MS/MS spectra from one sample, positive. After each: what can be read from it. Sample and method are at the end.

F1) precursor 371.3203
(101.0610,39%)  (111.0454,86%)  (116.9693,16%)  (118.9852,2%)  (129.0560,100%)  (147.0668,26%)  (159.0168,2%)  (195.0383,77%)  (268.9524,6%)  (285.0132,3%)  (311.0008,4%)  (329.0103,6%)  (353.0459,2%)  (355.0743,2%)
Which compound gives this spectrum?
Fragments with one fitting formula: 147.0668 C6H11O4+, 129.0560 C6H9O3+, 111.0454 C6H7O2+, 101.0610 C5H9O2+. No formula scored well. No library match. Observed at 47.3 min.

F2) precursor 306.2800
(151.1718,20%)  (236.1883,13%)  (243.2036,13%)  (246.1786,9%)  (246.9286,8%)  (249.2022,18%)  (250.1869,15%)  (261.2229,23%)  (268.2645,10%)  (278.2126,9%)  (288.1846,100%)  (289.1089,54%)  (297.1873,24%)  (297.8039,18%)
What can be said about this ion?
Best ion formula, uncertain: C20H36NO+. Some main peaks are unassigned, so the spectrum may be mixed. Observed at 43.8 min.

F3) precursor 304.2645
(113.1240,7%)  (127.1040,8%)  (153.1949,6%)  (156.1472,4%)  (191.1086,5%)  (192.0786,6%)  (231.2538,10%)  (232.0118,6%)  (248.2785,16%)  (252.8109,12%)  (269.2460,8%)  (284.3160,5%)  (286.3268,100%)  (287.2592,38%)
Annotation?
Best ion formula, uncertain: C20H34NO+. Some main peaks are unassigned, so the spectrum may be mixed. Observed at 49.9 min.

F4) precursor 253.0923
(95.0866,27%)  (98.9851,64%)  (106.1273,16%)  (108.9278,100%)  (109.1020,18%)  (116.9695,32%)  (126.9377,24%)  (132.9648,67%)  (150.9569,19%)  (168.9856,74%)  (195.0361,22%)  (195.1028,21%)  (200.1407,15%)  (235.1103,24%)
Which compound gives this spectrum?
Fragments with one fitting formula: 95.0866 C7H11+. No formula scored well. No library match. Observed at 44.4 min.

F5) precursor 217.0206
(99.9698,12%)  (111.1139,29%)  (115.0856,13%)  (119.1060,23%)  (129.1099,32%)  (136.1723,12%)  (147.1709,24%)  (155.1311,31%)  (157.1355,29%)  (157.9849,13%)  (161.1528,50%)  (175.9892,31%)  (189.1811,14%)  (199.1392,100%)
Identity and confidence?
No formula scored well. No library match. Observed at 43.1 min.

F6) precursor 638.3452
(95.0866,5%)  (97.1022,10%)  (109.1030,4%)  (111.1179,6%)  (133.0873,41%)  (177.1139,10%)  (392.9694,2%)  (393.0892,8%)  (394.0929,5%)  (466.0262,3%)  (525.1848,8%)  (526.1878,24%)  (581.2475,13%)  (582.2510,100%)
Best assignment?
Fragments with one fitting formula: 133.0873 C6H13O3+, 111.1179 C8H15+, 97.1022 C7H13+. Often a marker: 133.0873 (polyethylene glycol unit); isomers are possible. No formula scored well. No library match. Observed at 41.1 min.

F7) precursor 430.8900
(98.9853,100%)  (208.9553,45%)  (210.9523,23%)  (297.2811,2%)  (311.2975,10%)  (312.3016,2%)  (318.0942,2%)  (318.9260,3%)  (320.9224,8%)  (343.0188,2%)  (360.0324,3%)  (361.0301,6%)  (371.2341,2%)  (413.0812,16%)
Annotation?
Likely inorganic or metal-containing ion. (p = 0.80). Observed at 44.2 min.

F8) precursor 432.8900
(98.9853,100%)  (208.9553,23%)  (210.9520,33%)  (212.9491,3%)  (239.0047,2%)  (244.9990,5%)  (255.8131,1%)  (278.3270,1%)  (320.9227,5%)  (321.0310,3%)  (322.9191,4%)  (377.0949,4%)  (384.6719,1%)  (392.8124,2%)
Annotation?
Likely inorganic or metal-containing ion. (p = 0.80). Observed at 45.4 min.

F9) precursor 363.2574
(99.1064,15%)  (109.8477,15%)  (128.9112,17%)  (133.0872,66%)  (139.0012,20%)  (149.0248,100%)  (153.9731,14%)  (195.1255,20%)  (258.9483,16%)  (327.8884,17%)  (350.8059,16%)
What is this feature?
Fragments with one fitting formula: 133.0872 C6H13O3+. Often a marker: 133.0872 (polyethylene glycol unit); isomers are possible. Formula candidates: C19H39O4S+ 0.14. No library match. Observed at 49.2 min.

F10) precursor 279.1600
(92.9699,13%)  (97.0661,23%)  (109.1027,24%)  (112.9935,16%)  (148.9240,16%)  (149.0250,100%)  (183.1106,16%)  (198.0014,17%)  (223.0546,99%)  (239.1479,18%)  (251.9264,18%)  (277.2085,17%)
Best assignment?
Likely formula C16H22O4 ([M+H]+, ion C16H23O4+). Observed at 47.1 min.

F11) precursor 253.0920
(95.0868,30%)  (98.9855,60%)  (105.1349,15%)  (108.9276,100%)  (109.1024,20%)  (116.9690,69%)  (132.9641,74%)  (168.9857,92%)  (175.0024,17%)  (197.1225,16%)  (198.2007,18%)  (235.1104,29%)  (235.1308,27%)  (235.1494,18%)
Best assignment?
Fragments with one fitting formula: 109.1024 C8H13+, 95.0868 C7H11+. No formula scored well. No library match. Observed at 42.2 min.

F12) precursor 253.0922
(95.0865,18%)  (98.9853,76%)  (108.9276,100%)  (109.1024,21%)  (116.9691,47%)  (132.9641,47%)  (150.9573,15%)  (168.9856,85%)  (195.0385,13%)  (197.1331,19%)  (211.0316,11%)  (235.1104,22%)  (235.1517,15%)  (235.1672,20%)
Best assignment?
Fragments with one fitting formula: 109.1024 C8H13+, 95.0865 C7H11+. No formula scored well. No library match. Observed at 49.4 min.

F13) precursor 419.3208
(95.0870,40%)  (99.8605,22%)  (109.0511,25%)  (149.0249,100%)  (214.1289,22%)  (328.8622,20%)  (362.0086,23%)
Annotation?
Fragments with one fitting formula: 109.0511 C3H9O4+, 95.0870 C7H11+. No formula scored well. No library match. Observed at 50.3 min.

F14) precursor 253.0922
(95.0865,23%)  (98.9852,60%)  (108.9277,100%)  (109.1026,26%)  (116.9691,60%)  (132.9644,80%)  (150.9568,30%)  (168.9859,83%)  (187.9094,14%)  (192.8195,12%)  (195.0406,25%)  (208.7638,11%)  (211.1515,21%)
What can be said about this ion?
Fragments with one fitting formula: 109.1026 C8H13+, 95.0865 C7H11+. No formula scored well. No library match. Observed at 47.1 min.

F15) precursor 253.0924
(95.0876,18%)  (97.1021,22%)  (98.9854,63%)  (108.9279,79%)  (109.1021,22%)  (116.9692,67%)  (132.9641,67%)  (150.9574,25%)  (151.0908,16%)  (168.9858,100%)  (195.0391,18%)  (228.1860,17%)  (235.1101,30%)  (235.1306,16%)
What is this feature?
No formula scored well. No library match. Observed at 43.3 min.

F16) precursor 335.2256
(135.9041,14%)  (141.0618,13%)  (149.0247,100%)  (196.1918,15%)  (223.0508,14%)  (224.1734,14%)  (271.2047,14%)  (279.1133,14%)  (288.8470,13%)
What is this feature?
Formula candidates: C17H35O4S+ 0.10. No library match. Observed at 46.3 min.

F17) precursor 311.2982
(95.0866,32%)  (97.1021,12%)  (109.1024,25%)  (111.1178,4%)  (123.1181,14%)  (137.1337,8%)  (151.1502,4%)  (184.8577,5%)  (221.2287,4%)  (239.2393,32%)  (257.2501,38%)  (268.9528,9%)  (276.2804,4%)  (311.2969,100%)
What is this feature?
Fragments with one fitting formula: 151.1502 C11H19+, 111.1178 C8H15+, 109.1024 C8H13+, 97.1021 C7H13+, 95.0866 C7H11+. No formula scored well. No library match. Observed at 46.7 min.

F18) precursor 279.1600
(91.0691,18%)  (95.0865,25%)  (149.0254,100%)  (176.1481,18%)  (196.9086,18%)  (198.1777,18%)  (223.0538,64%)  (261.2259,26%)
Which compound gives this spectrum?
Likely formula C16H22O4 ([M+H]+, ion C16H23O4+). Observed at 41.5 min.

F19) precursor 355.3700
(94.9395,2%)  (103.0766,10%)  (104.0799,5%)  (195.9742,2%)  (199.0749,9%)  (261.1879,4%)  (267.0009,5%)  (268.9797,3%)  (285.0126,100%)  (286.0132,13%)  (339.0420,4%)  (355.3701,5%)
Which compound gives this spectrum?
Likely siloxane background ion. (p = 0.95). Observed at 43.3 min.

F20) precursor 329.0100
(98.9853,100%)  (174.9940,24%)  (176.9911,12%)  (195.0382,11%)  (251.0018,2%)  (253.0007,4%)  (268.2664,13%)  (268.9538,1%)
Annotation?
Formula candidates: C13H11Cl2N2O4+ 0.15. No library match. Observed at 49.3 min.

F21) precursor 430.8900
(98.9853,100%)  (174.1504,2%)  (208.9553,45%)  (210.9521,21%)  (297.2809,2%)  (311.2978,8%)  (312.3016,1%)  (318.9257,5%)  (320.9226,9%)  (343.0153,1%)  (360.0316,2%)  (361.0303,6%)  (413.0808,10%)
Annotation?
Likely inorganic or metal-containing ion. (p = 0.80). Observed at 45.4 min.

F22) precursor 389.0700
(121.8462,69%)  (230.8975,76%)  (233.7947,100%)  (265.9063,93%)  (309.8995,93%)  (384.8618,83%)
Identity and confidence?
Likely inorganic or metal-containing ion. (p = 0.65). Observed at 41.7 min.

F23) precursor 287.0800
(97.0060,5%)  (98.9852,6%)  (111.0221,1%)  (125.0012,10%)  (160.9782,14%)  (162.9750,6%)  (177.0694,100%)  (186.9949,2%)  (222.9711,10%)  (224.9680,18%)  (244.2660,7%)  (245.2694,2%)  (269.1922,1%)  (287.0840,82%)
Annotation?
Formula candidates: C11H16N2O5P+ 0.29. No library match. Observed at 48.2 min.

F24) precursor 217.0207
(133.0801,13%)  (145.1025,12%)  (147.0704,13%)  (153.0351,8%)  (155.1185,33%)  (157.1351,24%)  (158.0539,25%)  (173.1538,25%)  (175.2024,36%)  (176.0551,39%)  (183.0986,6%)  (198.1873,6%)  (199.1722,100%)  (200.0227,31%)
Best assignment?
No formula scored well. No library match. Observed at 46.6 min.

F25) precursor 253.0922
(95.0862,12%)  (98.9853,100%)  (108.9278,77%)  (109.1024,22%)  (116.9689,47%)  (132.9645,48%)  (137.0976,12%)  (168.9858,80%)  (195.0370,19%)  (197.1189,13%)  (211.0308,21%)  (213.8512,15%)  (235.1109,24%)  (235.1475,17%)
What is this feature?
Fragments with one fitting formula: 137.0976 C9H13O+, 109.1024 C8H13+. No formula scored well. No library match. Observed at 46.0 min.

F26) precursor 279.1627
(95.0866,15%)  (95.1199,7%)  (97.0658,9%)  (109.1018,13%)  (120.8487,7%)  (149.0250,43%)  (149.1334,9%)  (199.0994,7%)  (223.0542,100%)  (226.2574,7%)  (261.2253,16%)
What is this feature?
Fragments with one fitting formula: 95.0866 C7H11+. No formula scored well. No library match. Observed at 49.4 min.

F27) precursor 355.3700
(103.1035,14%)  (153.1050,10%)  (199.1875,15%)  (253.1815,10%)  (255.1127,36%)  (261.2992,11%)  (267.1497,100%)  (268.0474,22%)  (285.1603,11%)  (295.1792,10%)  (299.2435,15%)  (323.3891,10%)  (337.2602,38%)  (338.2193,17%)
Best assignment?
Likely siloxane background ion. This scan alone may not settle the call. (p = 0.93). Observed at 43.4 min.

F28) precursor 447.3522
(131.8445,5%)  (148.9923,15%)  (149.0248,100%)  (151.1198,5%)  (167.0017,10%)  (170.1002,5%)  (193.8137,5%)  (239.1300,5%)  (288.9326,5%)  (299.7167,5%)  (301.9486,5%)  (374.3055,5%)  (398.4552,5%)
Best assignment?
Formula candidates: C25H51O4S+ 0.15. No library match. Observed at 49.1 min.

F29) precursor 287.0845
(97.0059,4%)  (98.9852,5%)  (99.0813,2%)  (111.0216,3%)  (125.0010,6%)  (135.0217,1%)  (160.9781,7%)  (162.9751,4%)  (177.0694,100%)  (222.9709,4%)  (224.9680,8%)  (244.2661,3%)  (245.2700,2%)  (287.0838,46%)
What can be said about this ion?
Formula candidates: C16H16O3P+ 0.50. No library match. Observed at 43.3 min.

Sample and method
Source: Mus musculus
Acquired on: LTQ Orbitrap Velos
Preparation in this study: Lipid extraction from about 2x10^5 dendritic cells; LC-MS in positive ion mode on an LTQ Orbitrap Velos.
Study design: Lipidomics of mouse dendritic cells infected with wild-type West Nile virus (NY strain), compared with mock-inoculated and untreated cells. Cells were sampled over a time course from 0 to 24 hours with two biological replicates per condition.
Time: 8 h
Method: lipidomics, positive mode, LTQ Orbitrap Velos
Material: dendritic cells
Treatment: West Nile virus wild type (WNV-NY)
Project: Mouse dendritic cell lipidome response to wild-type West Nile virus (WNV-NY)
